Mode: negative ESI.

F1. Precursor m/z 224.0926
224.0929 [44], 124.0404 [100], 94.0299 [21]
Ion C11H14NO4-, likely [M-H]- of C11H15NO4; structure open. (p = 0.98).
Assigned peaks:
- 224.0929 = precursor
- 124.0404 = C6H6NO2-
- 94.0299 = C5H4NO-

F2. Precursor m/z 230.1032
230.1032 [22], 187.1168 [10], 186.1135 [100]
Ion C10H16NO5-, likely [M-H]- of C10H17NO5; structure open. (p = 0.88).
Assigned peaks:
- 230.1032 = precursor
- 186.1135 = C9H16NO3- (CO2 lost)

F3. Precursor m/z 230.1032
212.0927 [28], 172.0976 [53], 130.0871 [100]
Ion C10H16NO5-, likely [M-H]- of C10H17NO5; structure open. Class: Carboxylic acids and derivatives. (p = 0.98).
Assigned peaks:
- 212.0927 = C10H14NO4- (H2O lost)
- 172.0976 = C8H14NO3- (C2H2O2 lost)
- 130.0871 = C6H12NO2-

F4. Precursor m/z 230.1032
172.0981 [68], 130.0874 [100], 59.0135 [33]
Ion C10H16NO5-, likely [M-H]- of C10H17NO5; structure open. (p = 0.98).
Assigned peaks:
- 172.0981 = C8H14NO3- (C2H2O2 lost)
- 130.0874 = C6H12NO2-
- 59.0135 = C2H3O2-

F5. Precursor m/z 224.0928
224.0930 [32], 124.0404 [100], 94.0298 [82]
Ion C11H14NO4-, likely [M-H]- of C11H15NO4; structure open. (p = 0.98).
Assigned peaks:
- 224.0930 = precursor
- 124.0404 = C6H6NO2-
- 94.0298 = C5H4NO-

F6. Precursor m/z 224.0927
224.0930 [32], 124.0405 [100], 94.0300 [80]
Ion C11H14NO4-, likely [M-H]- of C11H15NO4; structure open. (p = 0.98).
Assigned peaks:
- 224.0930 = precursor
- 124.0405 = C6H6NO2-
- 94.0300 = C5H4NO-

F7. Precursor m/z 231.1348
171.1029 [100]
The ion is C10H19N2O4-. (p = 0.99).
Assigned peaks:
- 171.1029 = C9H15O3- (CH4N2O lost)

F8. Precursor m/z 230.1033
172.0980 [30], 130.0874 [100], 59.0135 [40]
Ion C10H16NO5-, likely [M-H]- of C10H17NO5; structure open. (p = 0.97).
Assigned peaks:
- 172.0980 = C8H14NO3- (C2H2O2 lost)
- 130.0874 = C6H12NO2-
- 59.0135 = C2H3O2-

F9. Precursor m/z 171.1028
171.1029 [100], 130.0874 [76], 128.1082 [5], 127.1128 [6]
Ion formula probably C9H15O3-.

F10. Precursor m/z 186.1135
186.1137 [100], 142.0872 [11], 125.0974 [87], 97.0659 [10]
[M-H]- of C9H17NO3; best candidate, uncertain: 9-amino-9-oxononanoic acid, NC(=O)CCCCCCCC(=O)O. (p = 0.61).
Assigned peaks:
- 186.1137 = precursor
- 142.0872 = C7H12NO2- (C2H4O lost)
- 125.0974 = C8H13O- (CH3NO2 lost)
- 97.0659 = C6H9O- (C3H7NO2 lost)
Chance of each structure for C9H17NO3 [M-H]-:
- 9-amino-9-oxononanoic acid, NC(=O)CCCCCCCC(=O)O, p=0.61
- 8-amino-2-methyl-8-oxooctanoic acid, CC(CCCCCC(N)=O)C(=O)O, p=0.04
- none of these, p=0.35

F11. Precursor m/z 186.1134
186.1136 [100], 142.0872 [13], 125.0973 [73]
[M-H]- of C9H17NO3; best candidate, uncertain: 9-amino-9-oxononanoic acid, NC(=O)CCCCCCCC(=O)O. This scan alone may not settle the call. (p = 0.56).
Assigned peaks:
- 186.1136 = precursor
- 142.0872 = C7H12NO2- (C2H4O lost)
- 125.0973 = C8H13O- (CH3NO2 lost)
Chance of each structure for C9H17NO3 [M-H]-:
- 9-amino-9-oxononanoic acid, NC(=O)CCCCCCCC(=O)O, p=0.56
- 8-amino-2-methyl-8-oxooctanoic acid, CC(CCCCCC(N)=O)C(=O)O, p=0.04
- none of these, p=0.40

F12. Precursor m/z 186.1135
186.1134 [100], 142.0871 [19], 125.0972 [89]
[M-H]- of C9H17NO3; best candidate, uncertain: 9-amino-9-oxononanoic acid, NC(=O)CCCCCCCC(=O)O. This scan alone may not settle the call. (p = 0.56).
Assigned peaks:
- 186.1134 = precursor
- 142.0871 = C7H12NO2- (C2H4O lost)
- 125.0972 = C8H13O- (CH3NO2 lost)
Chance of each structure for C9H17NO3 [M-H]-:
- 9-amino-9-oxononanoic acid, NC(=O)CCCCCCCC(=O)O, p=0.56
- 8-amino-2-methyl-8-oxooctanoic acid, CC(CCCCCC(N)=O)C(=O)O, p=0.04
- none of these, p=0.40

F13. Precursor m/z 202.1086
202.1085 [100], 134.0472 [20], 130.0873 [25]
Ion C9H16NO4-, likely [M-H]- of C9H17NO4; structure open. This scan alone may not settle the call. (p = 0.89).
Assigned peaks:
- 202.1085 = precursor
- 130.0873 = C6H12NO2- (C3H4O2 lost)

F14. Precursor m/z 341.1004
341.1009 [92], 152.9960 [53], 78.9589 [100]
A weak lead: LPA 9:1;O2, C12H23O9P, [M-H]-. (p = 0.57).
Assigned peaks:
- 341.1009 = precursor
- 152.9960 = C3H6O5P-
- 78.9589 = O3P-

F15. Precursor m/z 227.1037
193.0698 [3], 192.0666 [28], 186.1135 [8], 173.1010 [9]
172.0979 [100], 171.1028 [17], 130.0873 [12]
Ion C10H15N2O4-, likely [M-H]- of C10H16N2O4; structure open. This scan alone may not settle the call. (p = 0.90).
Assigned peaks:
- 192.0666 = C10H10NO3- (H2O + NH3 lost)
- 172.0979 = C8H14NO3- (C2HNO lost)
- 171.1028 = C9H15O3- (CN2O lost)
- 130.0873 = C6H12NO2- (C4H3NO2 lost)

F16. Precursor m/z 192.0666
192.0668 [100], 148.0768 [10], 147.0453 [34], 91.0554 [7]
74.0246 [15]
[M-H]- of C10H11NO3; best candidate, uncertain: N-Formyl-phenylalanine, O=CNC(Cc1ccccc1)C(=O)O. (p = 0.68).
Assigned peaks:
- 192.0668 = precursor
- 148.0768 = C9H10NO- (CO2 lost)
- 147.0453 = C9H7O2- (CH3NO lost)
- 91.0554 = C7H7-
- 74.0246 = C2H4NO2-
Chance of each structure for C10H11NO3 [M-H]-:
- N-Formyl-phenylalanine, O=CNC(Cc1ccccc1)C(=O)O, p=0.68
- Phenylacetylglycine, O=C(O)CNC(=O)Cc1ccccc1, p=0.03
- none of these, p=0.29

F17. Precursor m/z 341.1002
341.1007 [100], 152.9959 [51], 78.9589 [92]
A weak lead: LPA 9:1;O2, C12H23O9P, [M-H]-. (p = 0.57).
Assigned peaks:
- 341.1007 = precursor
- 152.9959 = C3H6O5P-
- 78.9589 = O3P-

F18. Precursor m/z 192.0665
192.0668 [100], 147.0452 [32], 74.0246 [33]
[M-H]- of C10H11NO3; best candidate, uncertain: N-Formyl-phenylalanine, O=CNC(Cc1ccccc1)C(=O)O. (p = 0.69).
Assigned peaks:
- 192.0668 = precursor
- 147.0452 = C9H7O2- (CH3NO lost)
- 74.0246 = C2H4NO2-
Chance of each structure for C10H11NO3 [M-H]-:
- N-Formyl-phenylalanine, O=CNC(Cc1ccccc1)C(=O)O, p=0.69
- Phenylacetylglycine, O=C(O)CNC(=O)Cc1ccccc1, p=0.03
- none of these, p=0.28

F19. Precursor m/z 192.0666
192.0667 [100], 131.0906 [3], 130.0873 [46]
The ion is C10H10NO3-. This scan alone may not settle the call.

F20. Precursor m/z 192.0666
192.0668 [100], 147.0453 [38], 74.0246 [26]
[M-H]- of C10H11NO3; best candidate, uncertain: N-Formyl-phenylalanine, O=CNC(Cc1ccccc1)C(=O)O. Class: Carboxylic acids and derivatives. (p = 0.69).
Assigned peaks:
- 192.0668 = precursor
- 147.0453 = C9H7O2- (CH3NO lost)
- 74.0246 = C2H4NO2-
Chance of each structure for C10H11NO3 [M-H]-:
- N-Formyl-phenylalanine, O=CNC(Cc1ccccc1)C(=O)O, p=0.69
- Phenylacetylglycine, O=C(O)CNC(=O)Cc1ccccc1, p=0.03
- none of these, p=0.28

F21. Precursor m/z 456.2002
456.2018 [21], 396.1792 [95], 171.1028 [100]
A weak lead: LPC 9:1;O, C17H34NO8P, [M+HCOO]-. (p = 0.82).
Assigned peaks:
- 456.2018 = precursor
- 396.1792 = C16H31NO8P- (C2H4O2 lost)
- 171.1028 = C9H15O3-

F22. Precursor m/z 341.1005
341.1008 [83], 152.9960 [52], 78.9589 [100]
A weak lead: LPA 9:1;O2, C12H23O9P, [M-H]-. (p = 0.57).
Assigned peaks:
- 341.1008 = precursor
- 152.9960 = C3H6O5P-
- 78.9589 = O3P-
